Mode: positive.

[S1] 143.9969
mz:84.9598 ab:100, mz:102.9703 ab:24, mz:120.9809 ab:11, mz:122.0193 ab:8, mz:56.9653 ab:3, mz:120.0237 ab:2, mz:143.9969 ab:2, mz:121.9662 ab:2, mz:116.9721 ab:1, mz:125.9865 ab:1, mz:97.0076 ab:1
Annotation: Reads as inorganic or metal-containing ion. (p = 0.80). tR 27 s.

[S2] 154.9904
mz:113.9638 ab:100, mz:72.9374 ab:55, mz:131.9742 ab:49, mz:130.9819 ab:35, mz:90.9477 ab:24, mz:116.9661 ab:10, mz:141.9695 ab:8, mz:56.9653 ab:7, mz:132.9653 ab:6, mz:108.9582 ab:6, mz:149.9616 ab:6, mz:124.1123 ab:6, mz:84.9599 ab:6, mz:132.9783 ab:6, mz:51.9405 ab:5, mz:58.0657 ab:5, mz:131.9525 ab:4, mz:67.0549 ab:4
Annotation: Reads as inorganic or metal-containing ion. (p = 0.80). tR 27 s.

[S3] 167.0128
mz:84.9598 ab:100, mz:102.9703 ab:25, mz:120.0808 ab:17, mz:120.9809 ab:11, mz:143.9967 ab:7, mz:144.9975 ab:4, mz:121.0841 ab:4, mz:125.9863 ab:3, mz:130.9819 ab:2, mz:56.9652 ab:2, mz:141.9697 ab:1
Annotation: Probably not a sample metabolite as such: calcium adduct ion, CaC5H7N2O2+. (p = 0.86). tR 28 s.

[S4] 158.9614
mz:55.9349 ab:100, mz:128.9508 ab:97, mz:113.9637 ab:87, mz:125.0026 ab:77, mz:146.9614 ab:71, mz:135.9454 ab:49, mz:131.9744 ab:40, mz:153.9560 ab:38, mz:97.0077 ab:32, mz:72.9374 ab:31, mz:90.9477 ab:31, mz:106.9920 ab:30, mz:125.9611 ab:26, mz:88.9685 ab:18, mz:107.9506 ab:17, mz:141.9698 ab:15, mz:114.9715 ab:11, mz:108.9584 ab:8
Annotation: Reads as inorganic or metal-containing ion. (p = 0.80). tR 28 s.

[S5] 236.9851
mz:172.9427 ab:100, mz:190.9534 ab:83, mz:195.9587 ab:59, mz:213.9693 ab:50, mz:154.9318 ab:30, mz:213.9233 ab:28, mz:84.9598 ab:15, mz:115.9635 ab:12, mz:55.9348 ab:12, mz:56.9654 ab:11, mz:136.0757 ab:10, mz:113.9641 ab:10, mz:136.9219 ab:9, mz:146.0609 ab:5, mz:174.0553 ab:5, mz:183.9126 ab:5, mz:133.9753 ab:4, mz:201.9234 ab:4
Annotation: Reads as inorganic or metal-containing ion. (p = 0.80). tR 28 s.

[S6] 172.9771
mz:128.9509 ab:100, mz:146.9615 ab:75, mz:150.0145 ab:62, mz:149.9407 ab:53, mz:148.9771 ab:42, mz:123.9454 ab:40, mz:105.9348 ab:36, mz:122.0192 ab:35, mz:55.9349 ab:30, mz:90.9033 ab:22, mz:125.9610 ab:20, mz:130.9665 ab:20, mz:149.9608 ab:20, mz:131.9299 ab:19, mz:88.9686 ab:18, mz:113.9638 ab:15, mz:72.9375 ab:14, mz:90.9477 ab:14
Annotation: Reads as inorganic or metal-containing ion. (p = 0.80). tR 29 s.

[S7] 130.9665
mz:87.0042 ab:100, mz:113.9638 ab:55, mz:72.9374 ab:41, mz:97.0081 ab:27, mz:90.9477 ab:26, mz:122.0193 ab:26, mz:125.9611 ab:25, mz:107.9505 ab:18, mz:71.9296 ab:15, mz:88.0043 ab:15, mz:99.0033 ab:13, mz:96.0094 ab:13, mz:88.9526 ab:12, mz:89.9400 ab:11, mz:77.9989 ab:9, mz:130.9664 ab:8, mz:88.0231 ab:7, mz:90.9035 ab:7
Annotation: Probably not a sample metabolite as such: iron adduct ion, FeC2H5NO2+. (p = 0.97). tR 29 s.

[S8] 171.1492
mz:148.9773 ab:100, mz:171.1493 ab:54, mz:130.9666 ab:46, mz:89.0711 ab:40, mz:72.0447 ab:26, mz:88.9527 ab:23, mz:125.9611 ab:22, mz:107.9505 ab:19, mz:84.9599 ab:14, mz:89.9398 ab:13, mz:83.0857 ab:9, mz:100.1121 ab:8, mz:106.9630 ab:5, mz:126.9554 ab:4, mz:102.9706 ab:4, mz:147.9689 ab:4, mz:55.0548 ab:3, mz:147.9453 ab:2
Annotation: Best ion formula, uncertain: C9H19N2O+. Much of the strong signal is not assigned to this ion. tR 30 s.

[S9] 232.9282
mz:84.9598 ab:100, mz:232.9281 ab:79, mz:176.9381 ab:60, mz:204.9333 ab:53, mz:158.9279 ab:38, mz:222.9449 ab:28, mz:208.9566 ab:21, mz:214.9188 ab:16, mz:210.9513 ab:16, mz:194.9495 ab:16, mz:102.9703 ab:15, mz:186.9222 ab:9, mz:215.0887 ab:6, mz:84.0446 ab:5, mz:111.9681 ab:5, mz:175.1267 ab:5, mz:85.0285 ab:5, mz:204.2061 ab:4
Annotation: Reads as inorganic or metal-containing ion. (p = 0.80). tR 30 s.

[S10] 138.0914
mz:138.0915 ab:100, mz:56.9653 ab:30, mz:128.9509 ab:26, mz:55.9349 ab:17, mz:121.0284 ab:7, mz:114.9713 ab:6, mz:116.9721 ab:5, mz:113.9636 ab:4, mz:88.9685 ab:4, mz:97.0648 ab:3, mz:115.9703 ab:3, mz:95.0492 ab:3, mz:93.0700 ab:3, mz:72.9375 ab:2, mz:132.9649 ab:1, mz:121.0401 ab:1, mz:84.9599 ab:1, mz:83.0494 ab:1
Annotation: The ion is C8H12NO+. This scan alone may not settle the call. tR 30 s.

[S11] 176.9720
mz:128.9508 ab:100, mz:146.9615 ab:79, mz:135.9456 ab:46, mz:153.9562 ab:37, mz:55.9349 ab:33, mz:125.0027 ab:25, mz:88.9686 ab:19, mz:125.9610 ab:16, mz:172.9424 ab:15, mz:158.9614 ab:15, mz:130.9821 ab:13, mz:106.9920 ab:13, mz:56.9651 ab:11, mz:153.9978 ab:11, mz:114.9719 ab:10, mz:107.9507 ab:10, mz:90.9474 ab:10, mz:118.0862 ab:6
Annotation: Reads as inorganic or metal-containing ion. (p = 0.80). tR 30 s.

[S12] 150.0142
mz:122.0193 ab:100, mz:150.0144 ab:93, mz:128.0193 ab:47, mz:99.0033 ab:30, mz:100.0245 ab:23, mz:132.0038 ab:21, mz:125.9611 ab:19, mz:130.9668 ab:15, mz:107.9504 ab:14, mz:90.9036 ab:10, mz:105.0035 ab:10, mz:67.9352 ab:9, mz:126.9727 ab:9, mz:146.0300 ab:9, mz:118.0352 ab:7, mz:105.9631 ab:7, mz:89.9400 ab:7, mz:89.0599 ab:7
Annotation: Neutral losses: H2O to 132.0038, CO to 122.0193. tR 31 s.

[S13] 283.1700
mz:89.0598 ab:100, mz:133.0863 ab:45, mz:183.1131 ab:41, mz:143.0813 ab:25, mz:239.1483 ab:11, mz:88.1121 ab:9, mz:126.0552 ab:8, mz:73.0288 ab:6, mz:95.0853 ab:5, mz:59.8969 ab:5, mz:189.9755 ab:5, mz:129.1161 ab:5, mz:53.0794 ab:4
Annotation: Small ions: 133.0863 C6H13O3+, 95.0853 C7H11+, 89.0598 C4H9O2+, 88.1121 C5H14N+, 73.0288 C3H5O2+. Often a marker: 133.0863 (polyethylene glycol unit), 89.0598 (polyethylene glycol unit); isomers are possible. tR 31 s.

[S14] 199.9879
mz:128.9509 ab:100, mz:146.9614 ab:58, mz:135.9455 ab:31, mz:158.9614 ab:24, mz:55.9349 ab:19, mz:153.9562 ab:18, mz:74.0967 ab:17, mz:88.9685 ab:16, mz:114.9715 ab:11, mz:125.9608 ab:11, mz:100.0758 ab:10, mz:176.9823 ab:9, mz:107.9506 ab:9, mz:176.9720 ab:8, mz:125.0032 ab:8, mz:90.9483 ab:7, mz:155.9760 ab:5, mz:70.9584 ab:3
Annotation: Reads as inorganic or metal-containing ion. (p = 0.80). tR 31 s.

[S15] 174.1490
mz:174.1490 ab:100 precursor, mz:74.0603 ab:53 C3H8NO+, mz:69.0339 ab:29 C4H5O+, mz:151.9378 ab:25, mz:83.0494 ab:24 C5H7O+ (C4H13NO lost), mz:147.0654 ab:18, mz:87.0442 ab:15 C4H7O2+ (C5H13N lost), mz:114.0914 ab:12 C6H12NO+ (C3H8O lost), mz:111.0443 ab:12, mz:150.0149 ab:11, mz:129.0544 ab:10, mz:85.0286 ab:9 C4H5O2+ (C5H15N lost), mz:133.9274 ab:8, mz:118.0863 ab:8 C5H12NO2+ (C4H8 lost), mz:122.0193 ab:8, mz:57.0340 ab:8 C3H5O+, mz:123.1168 ab:7, mz:100.0756 ab:7 C5H10NO+ (C4H10O lost)
Annotation: [M+H]+ of C9H19NO2; probably CC1(C)CC(O)CC(C)(C)N1O or a near isomer. (p = 0.78). tR 32 s.
Ranked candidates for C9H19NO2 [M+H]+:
  CC1(C)CC(O)CC(C)(C)N1O 0.42
  1-methoxy-2,2,5,5-tetramethylpyrrolidin-3-ol, CON1C(C)(C)CC(O)C1(C)C 0.05
  3,3,7,7-tetramethyloxazepan-5-ol, CC1(C)CC(O)CC(C)(C)ON1 0.03
  not listed 0.50

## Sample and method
Source given for the study: environmental samples
Mass spectrometer: Q Exactive
Preparation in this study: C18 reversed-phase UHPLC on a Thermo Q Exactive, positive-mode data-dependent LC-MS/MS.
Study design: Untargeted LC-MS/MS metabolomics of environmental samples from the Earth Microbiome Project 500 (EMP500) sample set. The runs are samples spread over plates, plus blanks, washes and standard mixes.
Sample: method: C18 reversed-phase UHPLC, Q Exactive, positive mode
Study: EMP 500 Metabolomics
Tags: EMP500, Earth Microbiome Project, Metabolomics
